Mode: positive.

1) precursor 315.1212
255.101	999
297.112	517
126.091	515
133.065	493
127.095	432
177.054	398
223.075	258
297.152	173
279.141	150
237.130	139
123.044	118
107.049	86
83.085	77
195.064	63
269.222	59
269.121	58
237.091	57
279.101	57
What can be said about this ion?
Precursor loses C2H4O2 to 255.101. Low-mass fragments fit 126.091 C7H12NO+, 123.044 C7H7O2+, 107.049 C7H7O+, 83.085 C6H11+. Eluted at 11.2 min.

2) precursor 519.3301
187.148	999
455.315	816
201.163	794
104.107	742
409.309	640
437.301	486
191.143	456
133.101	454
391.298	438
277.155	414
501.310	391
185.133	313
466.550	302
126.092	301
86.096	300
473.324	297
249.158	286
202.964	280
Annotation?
Precursor loses CH2O2 to 473.324, CH2O2 + H2O to 455.315. Low-mass fragments fit 133.101 C10H13+, 126.092 C7H12NO+, 104.107 C5H14NO+, 86.096 C5H12N+. Possible markers: 104.107 (choline), 86.096 (leucine or isoleucine immonium). Eluted at 11.2 min.

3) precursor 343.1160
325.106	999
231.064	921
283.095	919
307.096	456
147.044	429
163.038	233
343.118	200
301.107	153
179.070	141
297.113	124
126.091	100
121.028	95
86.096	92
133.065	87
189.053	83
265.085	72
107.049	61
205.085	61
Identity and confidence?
Likely formula C19H18O6 ([M+H]+, ion C19H19O6+). Estimated probability 0.75. Eluted at 11.2 min.
Assigned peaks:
  343.118: C19H19O6+ precursor
  325.106: C19H17O5+
  307.096: C19H15O4+
  301.107: C17H17O5+
  283.095: C17H15O4+
  265.085: C17H13O3+
  231.064: C13H11O4+
  205.085: C12H13O3+
  179.070: C10H11O3+
  163.038: C9H7O3+
  147.044: C9H7O2+
  133.065: C9H9O+
  121.028: C7H5O2+
  107.049: C7H7O+

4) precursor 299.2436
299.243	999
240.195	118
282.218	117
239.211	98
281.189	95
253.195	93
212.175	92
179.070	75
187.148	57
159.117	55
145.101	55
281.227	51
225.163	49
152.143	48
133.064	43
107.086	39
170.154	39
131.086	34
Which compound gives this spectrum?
Precursor loses NH3 to 282.218. Tentative formulas, best first: C15H31N4O2+ (score 0.81, explains 59%). Top candidate: [M+H]+ of C15H30N4O2. If C15H31N4O2+: fragments: 282.218 C15H28N3O2+, 240.195 C14H26NO2+, 239.211 C14H27N2O+, 212.175 C11H22N3O+, 170.154 C10H20NO+, 159.117 C12H15+, 152.143 C10H18N+, 145.101 C11H13+, 133.064 C9H9O+, 131.086 C10H11+, 107.086 C8H11+. Eluted at 11.2 min.

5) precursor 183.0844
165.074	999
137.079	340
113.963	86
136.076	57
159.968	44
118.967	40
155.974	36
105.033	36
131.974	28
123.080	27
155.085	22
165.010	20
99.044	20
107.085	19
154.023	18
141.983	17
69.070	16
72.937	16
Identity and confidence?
Ion formula C9H12NO3+; adduct and structure open. What was isolated is the M+1 isotope of that ion. Eluted at 11.2 min.

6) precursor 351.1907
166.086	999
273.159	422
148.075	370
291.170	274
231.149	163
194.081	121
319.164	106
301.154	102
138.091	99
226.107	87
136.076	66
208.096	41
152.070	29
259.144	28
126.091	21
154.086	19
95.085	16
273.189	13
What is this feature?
Best ion formula, uncertain: C18H27N2O5+. Estimated probability 0.64. Eluted at 11.2 min.
Assigned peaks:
  319.164: C17H23N2O4+
  301.154: C17H21N2O3+
  291.170: C16H23N2O3+
  273.159: C16H21N2O2+
  231.149: C14H19N2O+
  226.107: C11H16NO4+
  208.096: C11H14NO3+
  194.081: C10H12NO3+
  166.086: C9H12NO2+
  148.075: C9H10NO+
  138.091: C8H12NO+
  136.076: C8H10NO+

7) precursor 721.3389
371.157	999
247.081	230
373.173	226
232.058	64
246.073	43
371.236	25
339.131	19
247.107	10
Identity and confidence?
Best ion formula, uncertain: C35H54NaO14+. This ion alone may not settle the call. Eluted at 11.3 min.

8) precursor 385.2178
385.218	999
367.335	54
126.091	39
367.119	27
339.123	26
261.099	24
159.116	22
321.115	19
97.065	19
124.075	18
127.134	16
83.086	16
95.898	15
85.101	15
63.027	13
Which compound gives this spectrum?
Low-mass fragments fit 159.116 C12H15+, 126.091 C7H12NO+, 97.065 C6H9O+, 85.101 C6H13+, 83.086 C6H11+. Eluted at 11.3 min.

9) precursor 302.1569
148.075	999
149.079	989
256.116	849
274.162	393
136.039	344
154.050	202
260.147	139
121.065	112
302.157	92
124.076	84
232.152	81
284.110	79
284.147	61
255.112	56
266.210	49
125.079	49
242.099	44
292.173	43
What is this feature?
Best ion formula, uncertain: C17H21N2O3+. What was isolated is the M+1 isotope of that ion. Eluted at 11.3 min.

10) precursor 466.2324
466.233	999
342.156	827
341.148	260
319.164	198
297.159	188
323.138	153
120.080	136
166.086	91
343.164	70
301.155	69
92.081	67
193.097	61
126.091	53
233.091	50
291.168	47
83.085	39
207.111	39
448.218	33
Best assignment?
Low-mass fragments fit 126.091 C7H12NO+, 120.080 C8H10N+. Possible markers: 120.080 (phenylalanine immonium). Eluted at 11.3 min.

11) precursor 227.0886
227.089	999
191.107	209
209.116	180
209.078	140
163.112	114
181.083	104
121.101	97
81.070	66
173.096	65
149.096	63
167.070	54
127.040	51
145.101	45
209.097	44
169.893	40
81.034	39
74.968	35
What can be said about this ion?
Precursor loses H2O to 209.078, CH2O2 to 181.083. Low-mass fragments fit 81.070 C6H9+. Eluted at 11.4 min.

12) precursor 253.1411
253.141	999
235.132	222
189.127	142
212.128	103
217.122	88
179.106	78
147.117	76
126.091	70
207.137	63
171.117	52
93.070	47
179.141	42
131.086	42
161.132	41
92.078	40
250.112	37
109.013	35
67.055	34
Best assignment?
Precursor loses H2O to 235.132, CH2O2 to 207.137, C2H2O3 to 179.141. Low-mass fragments fit 67.055 C5H7+. Eluted at 11.4 min.

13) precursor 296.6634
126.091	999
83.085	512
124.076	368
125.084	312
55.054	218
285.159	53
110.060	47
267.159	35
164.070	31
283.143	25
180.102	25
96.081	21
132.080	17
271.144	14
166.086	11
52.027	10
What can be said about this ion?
Low-mass fragments fit 83.085 C6H11+, 55.054 C4H7+. Eluted at 11.4 min.

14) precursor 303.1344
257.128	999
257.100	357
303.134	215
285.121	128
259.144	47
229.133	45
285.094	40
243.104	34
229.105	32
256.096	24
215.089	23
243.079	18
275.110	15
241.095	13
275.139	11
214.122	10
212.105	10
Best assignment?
Best ion formula, uncertain: C16H19N2O4+. This scan alone may not settle the call. Estimated probability 0.81. Eluted at 11.4 min.
Assigned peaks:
  303.134: C16H19N2O4+ precursor
  259.144: C15H19N2O2+
  257.128: C15H17N2O2+
  229.133: C14H17N2O+

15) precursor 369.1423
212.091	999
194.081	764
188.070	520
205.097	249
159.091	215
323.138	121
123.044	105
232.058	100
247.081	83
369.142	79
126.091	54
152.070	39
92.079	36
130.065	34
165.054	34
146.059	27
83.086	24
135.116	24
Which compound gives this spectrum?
Precursor loses CH2O2 to 323.138. Low-mass fragments fit 159.091 C10H11N2+, 126.091 C7H12NO+, 123.044 C7H7O2+. Possible markers: 159.091 (tryptophan immonium). Eluted at 11.4 min.

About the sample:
Species: Homo sapiens
Sample metadata: treatment: omnivore diet; extract: wet; material: stool; method: LC-MS/MS positive, data-dependent MS2 setting IE2
Project: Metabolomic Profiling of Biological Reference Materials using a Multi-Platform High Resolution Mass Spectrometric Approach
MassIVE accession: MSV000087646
